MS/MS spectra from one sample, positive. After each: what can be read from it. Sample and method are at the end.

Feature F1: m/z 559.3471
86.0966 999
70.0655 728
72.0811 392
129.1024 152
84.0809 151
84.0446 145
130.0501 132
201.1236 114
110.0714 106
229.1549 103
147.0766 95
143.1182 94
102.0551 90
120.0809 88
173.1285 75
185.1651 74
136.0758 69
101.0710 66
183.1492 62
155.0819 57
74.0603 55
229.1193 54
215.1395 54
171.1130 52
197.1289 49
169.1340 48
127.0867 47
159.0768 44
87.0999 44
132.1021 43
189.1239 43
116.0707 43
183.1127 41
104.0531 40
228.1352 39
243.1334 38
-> C25H47N6O8+; most likely C25H46N6O8 as [M+H]+. No structure assigned. This scan alone may not settle the call. Estimated probability 0.84. Elutes at 173 s.
Fragment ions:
  229.1549 C11H21N2O3+
  215.1395 C10H19N2O3+
  201.1236 C9H17N2O3+
  197.1289 C10H17N2O2+
  189.1239 C8H17N2O3+
  185.1651 C10H21N2O+
  183.1492 C10H19N2O+
  183.1127 C9H15N2O2+
  173.1285 C8H17N2O2+
  171.1130 C8H15N2O2+
  169.1340 C9H17N2O+
  159.0768 C6H11N2O3+
  155.0819 C7H11N2O2+
  147.0766 C5H11N2O3+
  143.1182 C7H15N2O+
  136.0758 C8H10NO+
  132.1021 C6H14NO2+
  130.0501 C5H8NO3+
  127.0867 C6H11N2O+
  120.0809 C8H10N+
  116.0707 C5H10NO2+
  110.0714 C5H8N3+
  102.0551 C4H8NO2+
  101.0710 C4H9N2O+
  86.0966 C5H12N+
  84.0809 C5H10N+
  84.0446 C4H6NO+
  74.0603 C3H8NO+
  72.0811 C4H10N+
  70.0655 C4H8N+
Structure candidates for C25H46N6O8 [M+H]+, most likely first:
  0.12 CC(C)CC(NC(=O)C(CCC(=O)O)NC(=O)C(C)N)C(=O)NC(C(=O)NC(CCCCN)C(=O)O)C(C)C (in silico)
  0.88 none of these

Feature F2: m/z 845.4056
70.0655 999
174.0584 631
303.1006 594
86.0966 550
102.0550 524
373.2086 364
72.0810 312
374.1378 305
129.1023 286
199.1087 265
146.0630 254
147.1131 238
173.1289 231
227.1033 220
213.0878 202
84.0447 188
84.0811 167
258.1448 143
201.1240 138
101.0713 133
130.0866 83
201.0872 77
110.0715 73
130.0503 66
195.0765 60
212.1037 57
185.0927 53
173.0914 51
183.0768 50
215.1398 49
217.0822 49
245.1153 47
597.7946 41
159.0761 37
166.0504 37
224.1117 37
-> Tentative composition C36H61N8O13S+. Estimated probability 0.69. Elutes at 153 s.
Fragment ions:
  258.1448 C11H20N3O4+
  215.1398 C10H19N2O3+
  212.1037 C9H14N3O3+
  201.1240 C9H17N2O3+
  174.0584 C7H12NO2S+
  173.1289 C8H17N2O2+
  173.0914 C7H13N2O3+
  147.1131 C6H15N2O2+
  146.0630 C6H12NOS+
  130.0866 C6H12NO2+
  130.0503 C5H8NO3+
  110.0715 C5H8N3+
  102.0550 C4H8NO2+
  101.0713 C4H9N2O+
  86.0966 C5H12N+
  84.0811 C5H10N+
  84.0447 C4H6NO+
  72.0810 C4H10N+
  70.0655 C4H8N+
Structure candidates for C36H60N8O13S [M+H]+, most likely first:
  0.20 CSCCC(NC(C)=O)C(=O)NC(CCC(=O)O)C(=O)NC(C)C(=O)NC(C(=O)N1CCCC1C(=O)NC(CCC(=O)O)C(=O)NC(CCCCN)C(=O)O)C(C)C (in silico)
  0.80 none of these

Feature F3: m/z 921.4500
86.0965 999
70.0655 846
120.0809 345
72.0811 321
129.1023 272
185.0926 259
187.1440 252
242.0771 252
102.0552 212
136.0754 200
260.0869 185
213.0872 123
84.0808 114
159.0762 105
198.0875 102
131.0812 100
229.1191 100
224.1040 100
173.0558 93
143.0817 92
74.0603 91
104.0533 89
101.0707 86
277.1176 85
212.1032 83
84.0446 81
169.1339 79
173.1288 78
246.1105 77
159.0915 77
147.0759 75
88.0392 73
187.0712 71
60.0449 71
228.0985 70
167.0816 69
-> Low-mass fragments fit 173.1288 C8H17N2O2+, 173.0558 C6H9N2O4+, 169.1339 C9H17N2O+, 167.0816 C8H11N2O2+, 159.0915 C10H11N2+, 159.0762 C6H11N2O3+, 143.0817 C6H11N2O2+, 131.0812 C5H11N2O2+, 120.0809 C8H10N+, 102.0552 C4H8NO2+, 101.0707 C4H9N2O+, 88.0392 C3H6NO2+, 86.0965 C5H12N+, 84.0808 C5H10N+, 84.0446 C4H6NO+, 74.0603 C3H8NO+, 72.0811 C4H10N+, 70.0655 C4H8N+, 60.0449 C2H6NO+. Elutes at 172 s.

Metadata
Organism or sample type: Mus musculus
MS platform: Q Exactive
Study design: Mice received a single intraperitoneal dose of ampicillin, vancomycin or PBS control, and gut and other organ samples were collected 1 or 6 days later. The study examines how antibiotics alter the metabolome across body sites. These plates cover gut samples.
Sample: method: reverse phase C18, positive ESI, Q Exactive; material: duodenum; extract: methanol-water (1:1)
Study: ABX 3D Mouse Plates 1-16
Accession: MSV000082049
